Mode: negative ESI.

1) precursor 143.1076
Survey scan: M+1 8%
59.0135 10000 C2H3O2- loss of C6H12
143.1072 2847 C8H15O2- precursor
80.9164 698
123.1308 406
Likely formula C8H16O2 ([M-H]-, ion C8H15O2-). Confidence 0.75. It comes off at 1015 s. Energy setting: 35.
Ranked candidates for C8H16O2 [M-H]-: 25% Hexyl acetate, CCCCCCOC(C)=O; 75% something else

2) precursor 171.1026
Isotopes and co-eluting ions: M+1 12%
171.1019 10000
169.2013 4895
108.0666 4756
Ion formula probably C9H15O3-. This scan alone may not settle the call. It comes off at 1015 s. Energy setting: 35.

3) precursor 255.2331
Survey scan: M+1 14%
59.0135 10000 C2H3O2-
255.2325 5737 C16H31O2- precursor
156.9905 590
Likely formula C16H32O2 ([M-H]-, ion C16H31O2-). This scan alone may not settle the call. Confidence 0.77. It comes off at 1017 s. Energy setting: 35.
Ranked candidates for C16H32O2 [M-H]-: 11% Tetradecyl acetate, CCCCCCCCCCCCCCOC(C)=O; 3% tetradecan-2-yl acetate, CCCCCCCCCCCCC(C)OC(C)=O; 86% something else

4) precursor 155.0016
59.0135 10000 C2H3O2- loss of CH4O3S
Ion formula probably C3H7O5S-. The call may need more than this one scan. Confidence 0.79. It comes off at 1017 s. Energy setting: 35.
Ranked candidates for C3H8O5S [M-H]-: 45% LLQ, O=S(=O)(O)CC(O)CO; 3% 2,2-dihydroxypropane-1-sulfonic acid, CC(O)(O)CS(=O)(=O)O; 52% something else

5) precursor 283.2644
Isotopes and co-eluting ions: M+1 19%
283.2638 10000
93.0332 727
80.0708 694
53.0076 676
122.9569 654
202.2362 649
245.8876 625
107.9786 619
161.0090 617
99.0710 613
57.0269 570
Ion formula probably C18H35O2-. It comes off at 1017 s. Energy setting: 35.

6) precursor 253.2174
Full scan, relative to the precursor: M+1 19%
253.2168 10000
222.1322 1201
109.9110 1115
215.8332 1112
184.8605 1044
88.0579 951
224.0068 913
Ion formula probably C16H29O2-. It comes off at 1017 s. Energy setting: 35.

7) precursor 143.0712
59.0135 10000 C2H3O2- loss of C5H8O
80.9164 529
Likely formula C7H12O3 ([M-H]-, ion C7H11O3-). Confidence 0.81. The spectrum may be mixed. It comes off at 1017 s. Energy setting: 35.

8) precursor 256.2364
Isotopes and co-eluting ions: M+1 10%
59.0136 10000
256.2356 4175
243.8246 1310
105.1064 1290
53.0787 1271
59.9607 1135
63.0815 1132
Ion formula C16H31O2-; adduct and structure open. What was isolated is the M+1 isotope of that ion. Confidence 0.98. It comes off at 1018 s. Energy setting: 35.

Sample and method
Source: Vibrio cholerae
Instrument: Thermo Fusion Orbitrap
Sample: material: bacterial cells; strain: N16961 background; method: hilic neg; factor: mutanat; sample source: Bacterial origin
Data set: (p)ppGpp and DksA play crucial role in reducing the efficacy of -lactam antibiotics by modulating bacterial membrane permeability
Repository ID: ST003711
